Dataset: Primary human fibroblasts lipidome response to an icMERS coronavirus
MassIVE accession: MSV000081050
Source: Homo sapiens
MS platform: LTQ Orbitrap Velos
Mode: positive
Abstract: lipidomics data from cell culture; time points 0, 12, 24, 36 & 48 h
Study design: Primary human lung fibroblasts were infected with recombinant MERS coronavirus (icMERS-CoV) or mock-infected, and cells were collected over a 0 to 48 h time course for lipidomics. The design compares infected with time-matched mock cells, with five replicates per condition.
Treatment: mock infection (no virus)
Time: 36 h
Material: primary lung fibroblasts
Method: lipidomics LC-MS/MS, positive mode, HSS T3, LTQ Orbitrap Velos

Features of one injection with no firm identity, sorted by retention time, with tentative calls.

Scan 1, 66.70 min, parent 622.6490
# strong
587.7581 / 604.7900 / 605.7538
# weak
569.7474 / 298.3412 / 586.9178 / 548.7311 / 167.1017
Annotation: Composition C41H84NO2+; not identified further. This scan alone may not settle the call. Some main peaks are unassigned, so the spectrum may be mixed.

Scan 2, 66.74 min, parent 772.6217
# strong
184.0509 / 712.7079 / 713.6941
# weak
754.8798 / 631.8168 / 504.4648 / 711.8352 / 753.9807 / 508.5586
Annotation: Best ion formula, uncertain: C44H87NO7P+. Estimated probability 0.71.
Peaks: 184.0509: C12H8O2+•

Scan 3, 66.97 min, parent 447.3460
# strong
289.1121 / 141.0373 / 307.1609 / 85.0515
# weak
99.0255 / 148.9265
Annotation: Best ion formula, uncertain: C28H47O4+. This scan alone may not settle the call. Some main peaks are unassigned, so the spectrum may be mixed.

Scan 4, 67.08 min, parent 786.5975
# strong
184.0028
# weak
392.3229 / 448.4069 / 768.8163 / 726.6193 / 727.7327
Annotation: Best ion formula, uncertain: C44H85NO8P+. This scan alone may not settle the call. Estimated probability 0.71.

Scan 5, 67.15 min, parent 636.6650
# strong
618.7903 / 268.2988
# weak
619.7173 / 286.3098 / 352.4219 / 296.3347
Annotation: Best ion formula, uncertain: C42H86NO2+. Some main peaks are unassigned, so the spectrum may be mixed.

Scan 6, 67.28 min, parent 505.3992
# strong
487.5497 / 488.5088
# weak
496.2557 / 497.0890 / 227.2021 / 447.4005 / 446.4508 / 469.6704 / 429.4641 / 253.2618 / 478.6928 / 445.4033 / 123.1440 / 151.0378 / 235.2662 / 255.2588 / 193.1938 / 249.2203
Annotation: Best ion formula, uncertain: C30H53N2O4+. This scan alone may not settle the call. Some main peaks are unassigned, so the spectrum may be mixed.

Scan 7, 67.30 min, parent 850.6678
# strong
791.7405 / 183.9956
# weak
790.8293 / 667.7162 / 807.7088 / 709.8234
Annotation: Best ion formula, uncertain: C50H93NO7P+. Some main peaks are unassigned, so the spectrum may be mixed.

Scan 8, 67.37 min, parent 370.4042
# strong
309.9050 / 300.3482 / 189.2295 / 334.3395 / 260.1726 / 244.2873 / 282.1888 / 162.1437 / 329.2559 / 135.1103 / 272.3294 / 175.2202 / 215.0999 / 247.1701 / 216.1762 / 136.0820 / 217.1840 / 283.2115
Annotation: Best ion formula, uncertain: C24H52NO+. This scan alone may not settle the call. Some main peaks are unassigned, so the spectrum may be mixed.

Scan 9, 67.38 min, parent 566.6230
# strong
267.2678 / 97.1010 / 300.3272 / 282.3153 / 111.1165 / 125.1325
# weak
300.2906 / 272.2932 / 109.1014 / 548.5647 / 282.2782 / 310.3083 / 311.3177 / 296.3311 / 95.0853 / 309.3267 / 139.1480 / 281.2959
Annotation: Best ion formula, uncertain: C38H80NO+. This scan alone may not settle the call. Estimated probability 0.71.
Peaks: 300.3272: C19H42NO+; 296.3311: C20H42N+; 282.3153: C19H40N+; 267.2678: C18H35O+; 139.1480: C10H19+; 125.1325: C9H17+; 111.1165: C8H15+; 109.1014: C8H13+; 97.1010: C7H13+; 95.0853: C7H11+

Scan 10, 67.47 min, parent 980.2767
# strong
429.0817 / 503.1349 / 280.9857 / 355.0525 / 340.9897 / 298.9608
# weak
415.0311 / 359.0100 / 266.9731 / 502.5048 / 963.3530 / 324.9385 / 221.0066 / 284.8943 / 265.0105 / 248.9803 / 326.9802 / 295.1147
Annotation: Reads as siloxane background ion. This scan alone may not settle the call. Estimated probability 0.93.

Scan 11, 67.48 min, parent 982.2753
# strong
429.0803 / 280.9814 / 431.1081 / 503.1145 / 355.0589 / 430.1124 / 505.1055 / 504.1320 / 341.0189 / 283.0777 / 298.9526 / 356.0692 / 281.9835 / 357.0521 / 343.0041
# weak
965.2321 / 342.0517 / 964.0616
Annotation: Reads as siloxane background ion. This scan alone may not settle the call. Estimated probability 0.93.

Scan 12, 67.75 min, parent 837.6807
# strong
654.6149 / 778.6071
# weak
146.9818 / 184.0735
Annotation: Likely the lipid SM 42:1;O2 (C47H95N2O6P, [M+Na]+). Estimated probability 0.83.
Peaks: 778.6071: C44H86NNaO6P+; 146.9818: C2H5NaO4P+

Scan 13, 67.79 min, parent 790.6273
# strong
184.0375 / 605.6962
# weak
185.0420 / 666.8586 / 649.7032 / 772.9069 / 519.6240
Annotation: Best ion formula, uncertain: C44H89NO8P+. This scan alone may not settle the call. Estimated probability 0.75.
Peaks: 605.6962: C43H89+; 184.0375: C4H11NO5P+

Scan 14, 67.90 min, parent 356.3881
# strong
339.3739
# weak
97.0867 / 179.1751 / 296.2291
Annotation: Best ion formula, uncertain: C23H50NO+. This scan alone may not settle the call.

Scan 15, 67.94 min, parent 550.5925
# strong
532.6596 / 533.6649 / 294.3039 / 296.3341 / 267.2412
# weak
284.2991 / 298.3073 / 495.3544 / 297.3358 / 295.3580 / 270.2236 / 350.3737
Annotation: Composition C37H76NO+; not identified further. This scan alone may not settle the call.

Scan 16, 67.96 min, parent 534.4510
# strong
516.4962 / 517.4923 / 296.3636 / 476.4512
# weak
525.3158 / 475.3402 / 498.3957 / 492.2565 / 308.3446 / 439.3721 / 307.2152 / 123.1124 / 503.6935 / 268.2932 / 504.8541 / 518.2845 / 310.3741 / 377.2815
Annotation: Best ion formula, uncertain: C33H60NO4+. This scan alone may not settle the call.

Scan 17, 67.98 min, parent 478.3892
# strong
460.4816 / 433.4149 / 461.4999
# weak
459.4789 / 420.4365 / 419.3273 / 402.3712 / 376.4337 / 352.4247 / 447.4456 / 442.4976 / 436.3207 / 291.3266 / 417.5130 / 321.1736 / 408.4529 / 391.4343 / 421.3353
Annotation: Best ion formula, uncertain: C29H52NO4+.

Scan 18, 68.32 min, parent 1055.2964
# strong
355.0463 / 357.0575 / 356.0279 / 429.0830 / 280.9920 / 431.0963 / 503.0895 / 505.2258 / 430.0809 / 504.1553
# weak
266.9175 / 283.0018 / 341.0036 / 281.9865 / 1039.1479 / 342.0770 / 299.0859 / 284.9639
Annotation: Reads as siloxane background ion. This scan alone may not settle the call. Estimated probability 0.93.

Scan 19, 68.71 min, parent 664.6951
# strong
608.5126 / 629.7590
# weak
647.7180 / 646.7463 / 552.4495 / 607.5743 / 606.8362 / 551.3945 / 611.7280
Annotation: Best ion formula, uncertain: C44H90NO2+. This scan alone may not settle the call. Some main peaks are unassigned, so the spectrum may be mixed.

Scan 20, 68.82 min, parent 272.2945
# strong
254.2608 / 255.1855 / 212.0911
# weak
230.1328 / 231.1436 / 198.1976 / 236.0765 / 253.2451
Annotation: Best ion formula, uncertain: C17H38NO+. Estimated probability 0.83.

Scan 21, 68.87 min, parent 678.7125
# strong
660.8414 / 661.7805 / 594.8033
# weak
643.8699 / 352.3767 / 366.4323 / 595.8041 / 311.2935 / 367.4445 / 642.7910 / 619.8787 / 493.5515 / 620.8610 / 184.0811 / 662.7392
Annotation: Reads as inorganic or metal-containing ion. Estimated probability 0.65.

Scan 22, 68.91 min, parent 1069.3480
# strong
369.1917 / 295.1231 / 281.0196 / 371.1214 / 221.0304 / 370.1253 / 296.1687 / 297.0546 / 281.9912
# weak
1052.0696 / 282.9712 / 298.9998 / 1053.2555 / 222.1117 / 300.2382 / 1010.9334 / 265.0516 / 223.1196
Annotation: Reads as siloxane background ion. This scan alone may not settle the call. Estimated probability 0.93.

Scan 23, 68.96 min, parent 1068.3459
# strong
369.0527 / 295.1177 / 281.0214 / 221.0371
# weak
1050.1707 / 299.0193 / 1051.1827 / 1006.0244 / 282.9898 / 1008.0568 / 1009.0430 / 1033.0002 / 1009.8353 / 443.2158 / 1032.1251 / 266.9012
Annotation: Reads as siloxane background ion. This scan alone may not settle the call. Estimated probability 0.93.

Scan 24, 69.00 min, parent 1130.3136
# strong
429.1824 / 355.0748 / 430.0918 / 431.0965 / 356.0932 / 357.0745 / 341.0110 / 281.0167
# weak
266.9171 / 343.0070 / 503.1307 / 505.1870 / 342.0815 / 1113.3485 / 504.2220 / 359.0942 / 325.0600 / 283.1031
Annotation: Reads as siloxane background ion. This scan alone may not settle the call. Estimated probability 0.93.

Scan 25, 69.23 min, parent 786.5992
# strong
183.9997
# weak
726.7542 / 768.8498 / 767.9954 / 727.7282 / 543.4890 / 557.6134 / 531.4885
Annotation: Best ion formula, uncertain: C44H85NO8P+. Class: Glycerophospholipids. Estimated probability 0.65.
Peaks: 543.4890: C33H68O3P+; 183.9997: C3H7NO6P+
